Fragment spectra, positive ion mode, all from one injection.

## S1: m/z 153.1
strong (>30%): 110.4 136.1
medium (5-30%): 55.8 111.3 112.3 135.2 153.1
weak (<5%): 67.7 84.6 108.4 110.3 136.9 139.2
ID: Ion formula probably C5H6N5O+. The selected precursor is its M+1 isotope peak. Observed at 129 s.

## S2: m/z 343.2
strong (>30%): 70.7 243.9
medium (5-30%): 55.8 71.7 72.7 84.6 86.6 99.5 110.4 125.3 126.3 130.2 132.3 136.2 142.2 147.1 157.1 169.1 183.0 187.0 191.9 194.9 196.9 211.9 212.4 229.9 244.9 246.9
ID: Ion formula probably C16H31N4O4+. This ion alone may not settle the call. Observed at 154 s.

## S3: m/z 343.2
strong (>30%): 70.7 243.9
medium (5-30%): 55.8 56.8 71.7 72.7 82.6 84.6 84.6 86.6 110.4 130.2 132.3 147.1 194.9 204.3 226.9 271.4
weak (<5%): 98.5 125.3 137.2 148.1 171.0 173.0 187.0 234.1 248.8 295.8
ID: Ion formula probably C16H31N4O4+. This ion alone may not settle the call. Observed at 155 s.

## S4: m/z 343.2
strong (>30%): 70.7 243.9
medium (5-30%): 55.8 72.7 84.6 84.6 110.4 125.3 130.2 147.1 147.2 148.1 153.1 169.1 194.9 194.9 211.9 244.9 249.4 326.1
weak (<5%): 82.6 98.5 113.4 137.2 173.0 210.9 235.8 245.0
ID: Ion formula probably C16H31N4O4+. This ion alone may not settle the call. Observed at 156 s.

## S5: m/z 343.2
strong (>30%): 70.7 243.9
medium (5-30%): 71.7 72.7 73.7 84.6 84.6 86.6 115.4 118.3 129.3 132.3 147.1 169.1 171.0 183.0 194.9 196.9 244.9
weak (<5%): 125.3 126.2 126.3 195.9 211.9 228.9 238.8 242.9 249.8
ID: Ion formula probably C16H31N4O4+. This ion alone may not settle the call. Observed at 160 s.

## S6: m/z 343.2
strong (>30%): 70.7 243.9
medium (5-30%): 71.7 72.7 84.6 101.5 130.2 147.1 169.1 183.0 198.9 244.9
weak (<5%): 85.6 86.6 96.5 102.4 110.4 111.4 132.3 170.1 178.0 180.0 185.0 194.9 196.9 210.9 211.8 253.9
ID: Ion formula probably C16H31N4O4+. This ion alone may not settle the call. Observed at 172 s.

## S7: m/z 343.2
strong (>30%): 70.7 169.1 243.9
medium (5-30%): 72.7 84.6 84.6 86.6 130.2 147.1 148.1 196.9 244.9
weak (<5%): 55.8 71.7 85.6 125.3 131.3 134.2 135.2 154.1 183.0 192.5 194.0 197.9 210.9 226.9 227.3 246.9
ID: Ion formula probably C16H31N4O4+. This ion alone may not settle the call. Observed at 178 s.

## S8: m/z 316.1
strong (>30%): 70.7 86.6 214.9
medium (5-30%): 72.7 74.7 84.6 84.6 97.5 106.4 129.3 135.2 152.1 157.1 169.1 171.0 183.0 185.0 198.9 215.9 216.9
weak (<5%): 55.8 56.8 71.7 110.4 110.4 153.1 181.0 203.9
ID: Ion formula probably C14H15NNaO6+. This ion alone may not settle the call. Observed at 322 s.

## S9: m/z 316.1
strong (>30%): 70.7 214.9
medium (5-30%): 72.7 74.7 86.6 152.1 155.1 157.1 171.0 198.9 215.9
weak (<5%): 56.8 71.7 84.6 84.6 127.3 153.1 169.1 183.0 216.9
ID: Ion formula probably C14H15NNaO6+. This ion alone may not settle the call. Observed at 323 s.

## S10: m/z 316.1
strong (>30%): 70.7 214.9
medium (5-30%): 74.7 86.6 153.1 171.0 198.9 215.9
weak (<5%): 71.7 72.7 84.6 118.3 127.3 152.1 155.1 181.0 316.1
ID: Ion formula probably C14H15NNaO6+. This ion alone may not settle the call. Observed at 325 s.

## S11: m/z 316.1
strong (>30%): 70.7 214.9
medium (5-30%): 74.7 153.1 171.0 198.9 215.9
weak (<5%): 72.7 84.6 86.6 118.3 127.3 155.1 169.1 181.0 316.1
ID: Ion formula probably C14H15NNaO6+. This ion alone may not settle the call. Observed at 325 s.

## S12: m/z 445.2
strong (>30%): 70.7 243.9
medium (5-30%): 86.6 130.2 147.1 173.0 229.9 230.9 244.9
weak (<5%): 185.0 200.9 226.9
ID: The ion is C20H30N4NaO6+. This ion alone may not settle the call. Observed at 370 s.

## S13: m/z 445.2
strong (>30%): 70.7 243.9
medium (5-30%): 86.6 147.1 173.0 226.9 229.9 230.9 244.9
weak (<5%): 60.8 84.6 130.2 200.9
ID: The ion is C20H30N4NaO6+. This ion alone may not settle the call. Observed at 371 s.

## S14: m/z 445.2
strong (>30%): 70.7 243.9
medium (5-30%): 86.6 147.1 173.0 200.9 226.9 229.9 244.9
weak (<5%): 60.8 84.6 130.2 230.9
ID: The ion is C20H30N4NaO6+. This ion alone may not settle the call. Observed at 371 s.

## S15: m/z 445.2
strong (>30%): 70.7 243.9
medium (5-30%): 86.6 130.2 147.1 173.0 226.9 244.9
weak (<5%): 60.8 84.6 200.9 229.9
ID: The ion is C20H30N4NaO6+. This ion alone may not settle the call. Observed at 372 s.

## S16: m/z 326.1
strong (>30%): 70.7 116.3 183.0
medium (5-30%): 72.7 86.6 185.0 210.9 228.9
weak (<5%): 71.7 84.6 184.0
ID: Ion formula probably C13H25KN3O4+. This ion alone may not settle the call. Observed at 423 s.

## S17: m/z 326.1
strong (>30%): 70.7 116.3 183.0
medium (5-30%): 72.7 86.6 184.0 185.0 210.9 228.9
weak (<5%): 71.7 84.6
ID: Ion formula probably C13H25KN3O4+. This ion alone may not settle the call. Observed at 423 s.

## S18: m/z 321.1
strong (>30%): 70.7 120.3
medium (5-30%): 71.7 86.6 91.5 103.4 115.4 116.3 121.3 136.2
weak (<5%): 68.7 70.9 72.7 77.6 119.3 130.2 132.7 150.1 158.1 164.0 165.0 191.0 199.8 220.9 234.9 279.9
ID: Ion formula probably C18H13N2O4+. The call may need more than this one scan. Observed at 550 s.

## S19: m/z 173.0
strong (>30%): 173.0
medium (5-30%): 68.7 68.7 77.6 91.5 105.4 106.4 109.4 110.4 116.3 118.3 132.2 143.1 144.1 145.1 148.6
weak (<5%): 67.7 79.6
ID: Ion formula probably C3H10O6P+. May be an in-source fragment. Observed at 1023 s.

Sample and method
Sample origin: Pseudomonas aeruginosa
Acquired on: timsTOF Pro
Preparation in this study: Cell pellets extracted in methanol with internal standards, dried, resuspended in 50% acetonitrile with 0.1% formic acid; reversed-phase C18 UHPLC on a Bruker timsTOF Pro, ESI positive.
Extract: methanol
Method: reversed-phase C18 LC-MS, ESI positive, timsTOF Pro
Time: grown to OD600 about 2
Medium: LB medium
Strain: isolate MHH16050
Material: bacterial cell pellet
Data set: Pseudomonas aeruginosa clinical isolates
